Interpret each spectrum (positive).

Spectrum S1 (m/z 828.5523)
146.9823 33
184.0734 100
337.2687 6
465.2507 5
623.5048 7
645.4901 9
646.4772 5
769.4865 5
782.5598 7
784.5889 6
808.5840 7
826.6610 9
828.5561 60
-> Ion formula probably C46H80NNaO8P+. Class: Glycerophospholipids. Estimated probability 0.89. RT = 12.6 min

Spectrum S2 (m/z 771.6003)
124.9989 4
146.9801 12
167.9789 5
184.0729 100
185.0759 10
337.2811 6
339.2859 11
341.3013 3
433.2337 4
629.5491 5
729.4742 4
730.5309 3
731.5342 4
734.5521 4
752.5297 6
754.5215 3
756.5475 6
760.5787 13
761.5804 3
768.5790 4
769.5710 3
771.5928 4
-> Likely the lipid SM 38:3;O3 (C43H83N2O7P, [M+H]+). Estimated probability 0.73. RT = 12.7 min.
Fragment ions: 771.5928 C43H84N2O7P+ precursor | 433.2337 C21H38O7P+

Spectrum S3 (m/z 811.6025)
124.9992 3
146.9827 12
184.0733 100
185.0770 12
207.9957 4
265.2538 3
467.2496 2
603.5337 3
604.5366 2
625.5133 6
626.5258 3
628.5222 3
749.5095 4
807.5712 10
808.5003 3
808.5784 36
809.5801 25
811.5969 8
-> Likely the lipid PC 38:4 (C46H84NO8P, [M+H]+). What was isolated is the M+1 isotope of that ion. Estimated probability 0.84. RT = 12.7 min

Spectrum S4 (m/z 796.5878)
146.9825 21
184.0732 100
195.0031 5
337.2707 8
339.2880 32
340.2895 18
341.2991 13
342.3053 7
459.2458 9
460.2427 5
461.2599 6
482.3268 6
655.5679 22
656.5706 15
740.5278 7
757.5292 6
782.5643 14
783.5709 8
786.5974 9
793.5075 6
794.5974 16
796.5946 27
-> Ion formula probably C45H83NO8P+. Class: Glycerophospholipids. Estimated probability 0.84. RT = 12.8 min.
Fragment ions: 796.5946 C45H83NO8P+ precursor | 782.5643 C44H81NO8P+ (CH2 lost) | 740.5278 C41H75NO8P+ (C4H8 lost) | 656.5706 C39H79NO4P+ | 655.5679 C43H75O4+ | 482.3268 C23H49NO7P+ | 460.2427 C22H39NO7P+ | 339.2880 C21H39O3+

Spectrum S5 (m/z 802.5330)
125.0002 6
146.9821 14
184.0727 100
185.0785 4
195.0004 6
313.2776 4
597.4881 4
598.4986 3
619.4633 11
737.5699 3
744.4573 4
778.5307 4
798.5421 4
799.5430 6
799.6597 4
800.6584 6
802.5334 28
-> Ion formula C44H78NNaO8P+; adduct and structure open. Class: Glycerophospholipids. A better scan would help confirm this. Estimated probability 0.92. RT = 13.0 min.
Fragment ions: 802.5334 C44H78NNaO8P+ precursor | 744.4573 C40H68NNaO8P+ (C4H10 lost)

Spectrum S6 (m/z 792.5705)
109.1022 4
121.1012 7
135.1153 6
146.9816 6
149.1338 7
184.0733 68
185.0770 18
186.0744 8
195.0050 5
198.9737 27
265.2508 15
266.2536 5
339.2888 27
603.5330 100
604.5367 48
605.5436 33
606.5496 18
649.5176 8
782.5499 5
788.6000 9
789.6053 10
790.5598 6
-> Ion formula probably C42H83NO10P+. Class: Glycerophospholipids. A better scan would help confirm this. Estimated probability 0.89. RT = 13.0 min.
Fragment ions: 649.5176 C36H74O7P+ | 606.5496 C38H72NO4+ | 603.5330 C39H71O4+ | 339.2888 C21H39O3+ | 265.2508 C18H33O+ | 195.0050 C5H8O6P+ | 149.1338 C11H17+ | 121.1012 C9H13+ | 109.1022 C8H13+

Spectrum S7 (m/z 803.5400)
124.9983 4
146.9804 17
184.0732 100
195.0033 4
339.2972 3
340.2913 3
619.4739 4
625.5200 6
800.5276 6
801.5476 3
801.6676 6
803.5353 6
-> Ion formula probably C46H77NO8P+. What was isolated is the M+1 isotope of that ion. Estimated probability 0.78. RT = 13.2 min

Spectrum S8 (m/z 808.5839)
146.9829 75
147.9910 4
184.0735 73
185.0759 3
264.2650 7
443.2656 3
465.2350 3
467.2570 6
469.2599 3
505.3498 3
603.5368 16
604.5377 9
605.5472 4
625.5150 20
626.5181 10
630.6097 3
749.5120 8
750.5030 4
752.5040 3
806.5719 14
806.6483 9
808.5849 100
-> Likely the lipid PC 38:5 (C46H82NO8P, [M+H]+). A better scan would help confirm this. Estimated probability 0.73. RT = 13.3 min.
Fragment ions: 808.5849 C46H83NO8P+ precursor | 750.5030 C42H73NO8P+ (C4H10 lost) | 749.5120 C43H74O8P+ (C3H9N lost) | 603.5368 C39H71O4+ | 467.2570 C25H40O6P+

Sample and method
Organism: Homo sapiens
Mass spectrometer: maXis
Clinical group: cystic fibrosis
Material: lung tissue
Extract: ethyl acetate:methanol:water 2:2:1
Title: Cystic Fibrosis Human lung tissue
Repository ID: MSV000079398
